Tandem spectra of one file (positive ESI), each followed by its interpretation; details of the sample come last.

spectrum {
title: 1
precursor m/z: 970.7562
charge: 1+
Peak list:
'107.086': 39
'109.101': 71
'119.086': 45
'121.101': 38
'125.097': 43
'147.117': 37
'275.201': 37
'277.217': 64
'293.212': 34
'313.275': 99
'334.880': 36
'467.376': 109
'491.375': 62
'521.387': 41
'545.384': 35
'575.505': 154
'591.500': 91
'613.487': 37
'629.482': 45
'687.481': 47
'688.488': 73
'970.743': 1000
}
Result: Fragments with one fitting formula: 147.117 C11H15+, 125.097 C8H13O+, 119.086 C9H11+, 109.101 C8H13+, 107.086 C8H11+. Retention time: 409 s. CE 35.

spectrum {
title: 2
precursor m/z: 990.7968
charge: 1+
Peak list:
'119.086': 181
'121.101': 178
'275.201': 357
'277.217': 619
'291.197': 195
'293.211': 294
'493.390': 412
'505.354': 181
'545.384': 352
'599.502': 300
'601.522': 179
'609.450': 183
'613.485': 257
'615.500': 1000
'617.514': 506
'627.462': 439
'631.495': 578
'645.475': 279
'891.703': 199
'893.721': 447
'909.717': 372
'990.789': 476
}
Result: Fragments with one fitting formula: 119.086 C9H11+. Retention time: 409 s. CE 35.

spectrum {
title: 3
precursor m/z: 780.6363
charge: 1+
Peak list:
'95.085': 143 = C7H11+
'109.101': 257 = C8H13+
'121.101': 44
'135.117': 46
'169.122': 105 = C10H17O2+
'173.117': 86 = C9H17O3+
'184.074': 66
'213.113': 124 = C11H17O4+
'263.237': 101 = C18H31O+
'279.232': 96 = C18H31O2+
'313.274': 99 = C19H37O3+
'467.375': 1000 = C28H51O5+
'469.354': 197 = C27H49O6+
'483.332': 54 = C27H47O7+
'491.338': 87
'491.375': 965 = C30H51O5+
'509.349': 157 = C29H49O7+
'521.457': 66 = C33H61O4+
'565.408': 60 = C33H57O7+
'575.505': 430 = C37H67O4+
'591.500': 230 = C37H67O5+
'747.581': 96
}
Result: Tentative composition C46H86NO8+. Retention time: 409 s. CE 35.

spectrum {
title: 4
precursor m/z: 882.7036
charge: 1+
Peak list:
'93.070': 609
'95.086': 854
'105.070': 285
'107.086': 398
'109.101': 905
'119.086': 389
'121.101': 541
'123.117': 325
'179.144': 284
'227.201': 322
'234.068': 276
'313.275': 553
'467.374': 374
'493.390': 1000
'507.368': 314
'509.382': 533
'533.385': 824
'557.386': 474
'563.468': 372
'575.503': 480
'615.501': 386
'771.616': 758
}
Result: Fragments with one fitting formula: 123.117 C9H15+, 119.086 C9H11+, 109.101 C8H13+, 107.086 C8H11+, 105.070 C8H9+, 95.086 C7H11+, 93.070 C7H9+. Retention time: 410 s. CE 35.

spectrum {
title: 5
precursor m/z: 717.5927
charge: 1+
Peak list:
'86.097': 89 = C5H12N+
'89.061': 43
'125.001': 65
'184.075': 1000 = C12H10NO+
'185.078': 128
}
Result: Tentatively the lipid SM 35:1;O2 (C40H82N2O6P, [M]+). Confidence 0.52. Retention time: 410 s. CE 35.

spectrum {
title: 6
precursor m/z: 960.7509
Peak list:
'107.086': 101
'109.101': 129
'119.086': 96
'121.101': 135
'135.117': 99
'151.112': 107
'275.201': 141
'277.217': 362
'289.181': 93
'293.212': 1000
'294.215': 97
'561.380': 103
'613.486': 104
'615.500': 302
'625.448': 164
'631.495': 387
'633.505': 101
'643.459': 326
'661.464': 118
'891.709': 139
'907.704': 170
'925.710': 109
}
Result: Mass differences fit H2O + NH3 to 925.710. Fragments with one fitting formula: 151.112 C10H15O+, 119.086 C9H11+, 109.101 C8H13+, 107.086 C8H11+. Retention time: 410 s. CE 35.

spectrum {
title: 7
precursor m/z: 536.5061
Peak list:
'89.060': 41
'250.254': 76 = C17H32N+
'262.254': 1000 = C18H32N+
'280.264': 115 = C18H34NO+
'518.495': 182 = C34H64NO2+ (loss of H2O)
}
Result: Tentatively the lipid Cer 34:2;O2 (C34H65NO3, [M+H]+). Confidence 0.50. The spectrum may be mixed. Retention time: 410 s. CE 35.

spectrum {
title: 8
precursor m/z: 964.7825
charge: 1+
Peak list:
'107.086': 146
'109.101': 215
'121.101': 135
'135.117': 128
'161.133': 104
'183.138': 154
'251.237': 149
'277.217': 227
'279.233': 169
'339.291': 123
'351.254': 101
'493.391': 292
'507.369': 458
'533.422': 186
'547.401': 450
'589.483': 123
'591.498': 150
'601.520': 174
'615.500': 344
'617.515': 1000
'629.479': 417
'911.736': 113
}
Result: Fragments with one fitting formula: 161.133 C12H17+, 109.101 C8H13+, 107.086 C8H11+. Retention time: 410 s. CE 35.

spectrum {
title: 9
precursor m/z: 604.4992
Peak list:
'77.006': 77 = C2H5OS+
'79.077': 52
'85.101': 117 = C6H13+
'89.060': 69
'105.001': 1000 = C3H5O2S+
'109.998': 59
'111.117': 56 = C8H15+
'123.011': 73 = C3H7O3S+
'202.181': 65 = C11H24NO2+
'315.819': 62
'319.231': 66 = C17H35O3S+
'327.983': 51
'335.233': 51
'345.211': 130
'361.712': 56
'373.243': 109
'475.315': 69
'559.440': 626 = C32H63O5S+ (loss of C2H7N)
'587.442': 122
}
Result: Tentative composition C34H70NO5S+. Confidence 0.67. Retention time: 411 s. CE 35.
Candidates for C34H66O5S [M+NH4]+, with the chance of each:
  CCCCCCCCCCCCCCOC(=O)CCS(=O)CCC(=O)OCCCCCCCCCCCCCC (in silico), p=0.18
  none of these, p=0.82

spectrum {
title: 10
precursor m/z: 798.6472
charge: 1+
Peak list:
'93.070': 45 = C7H9+
'95.085': 132 = C7H11+
'109.101': 295 = C8H13+
'121.101': 43
'125.096': 54 = C8H13O+
'155.107': 44 = C9H15O2+
'173.117': 70 = C9H17O3+
'227.128': 42 = C12H19O4+
'229.144': 67 = C12H21O4+
'245.227': 50 = C18H29+
'263.237': 107 = C18H31O+
'313.274': 94 = C19H37O3+
'467.375': 1000 = C28H51O5+
'491.375': 578
'507.369': 291
'575.505': 367 = C37H67O4+
'591.500': 170 = C37H67O5+
}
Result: Tentative composition C46H88NO9+. Retention time: 411 s. CE 35.

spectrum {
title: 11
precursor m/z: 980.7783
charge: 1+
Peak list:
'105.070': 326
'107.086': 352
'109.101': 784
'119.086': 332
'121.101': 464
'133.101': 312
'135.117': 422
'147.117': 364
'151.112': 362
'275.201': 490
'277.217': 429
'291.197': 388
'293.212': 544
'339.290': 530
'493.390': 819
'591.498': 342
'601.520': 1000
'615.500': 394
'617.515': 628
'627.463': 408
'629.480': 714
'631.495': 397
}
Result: Fragments with one fitting formula: 151.112 C10H15O+, 147.117 C11H15+, 133.101 C10H13+, 119.086 C9H11+, 109.101 C8H13+, 107.086 C8H11+, 105.070 C8H9+. Retention time: 411 s. CE 35.

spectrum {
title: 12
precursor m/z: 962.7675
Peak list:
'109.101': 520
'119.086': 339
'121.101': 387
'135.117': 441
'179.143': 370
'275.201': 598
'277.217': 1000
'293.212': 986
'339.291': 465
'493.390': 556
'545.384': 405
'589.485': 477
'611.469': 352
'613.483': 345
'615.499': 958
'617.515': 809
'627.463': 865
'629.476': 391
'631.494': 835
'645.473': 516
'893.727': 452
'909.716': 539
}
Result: Fragments with one fitting formula: 119.086 C9H11+, 109.101 C8H13+. Retention time: 411 s. CE 35.

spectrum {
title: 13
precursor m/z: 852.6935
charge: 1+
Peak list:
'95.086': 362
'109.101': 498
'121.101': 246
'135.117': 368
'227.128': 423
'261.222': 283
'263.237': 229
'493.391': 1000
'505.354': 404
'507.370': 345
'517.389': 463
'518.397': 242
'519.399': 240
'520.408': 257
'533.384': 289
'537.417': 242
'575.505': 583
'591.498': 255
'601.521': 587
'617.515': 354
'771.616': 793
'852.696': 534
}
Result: Fragments with one fitting formula: 109.101 C8H13+, 95.086 C7H11+. Retention time: 411 s. CE 35.

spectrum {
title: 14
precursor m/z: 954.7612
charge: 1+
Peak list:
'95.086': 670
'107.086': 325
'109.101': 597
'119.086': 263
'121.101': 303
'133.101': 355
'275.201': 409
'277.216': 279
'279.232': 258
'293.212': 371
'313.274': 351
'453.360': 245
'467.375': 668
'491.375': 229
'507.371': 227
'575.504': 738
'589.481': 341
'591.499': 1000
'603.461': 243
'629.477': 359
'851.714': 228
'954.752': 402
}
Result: Fragments with one fitting formula: 133.101 C10H13+, 119.086 C9H11+, 109.101 C8H13+, 107.086 C8H11+, 95.086 C7H11+. Retention time: 411 s. CE 35.

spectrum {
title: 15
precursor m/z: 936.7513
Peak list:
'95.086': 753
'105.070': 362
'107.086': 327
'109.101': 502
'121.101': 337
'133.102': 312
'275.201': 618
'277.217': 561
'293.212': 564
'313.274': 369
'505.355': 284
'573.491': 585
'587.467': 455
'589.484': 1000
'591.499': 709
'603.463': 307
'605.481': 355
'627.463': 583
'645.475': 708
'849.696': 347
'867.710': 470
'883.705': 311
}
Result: Fragments with one fitting formula: 133.102 C10H13+, 109.101 C8H13+, 107.086 C8H11+, 105.070 C8H9+, 95.086 C7H11+. Retention time: 411 s. CE 35.

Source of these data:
Organism: Homo sapiens
Instrument: Obitrap ID-X Tribrid
Method: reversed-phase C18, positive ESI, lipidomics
Time: 2-10 days (fresh, pre-placement)
Material: tibial bone
Decomposition stage: Fresh
Clinical group: deceased body donor
Project: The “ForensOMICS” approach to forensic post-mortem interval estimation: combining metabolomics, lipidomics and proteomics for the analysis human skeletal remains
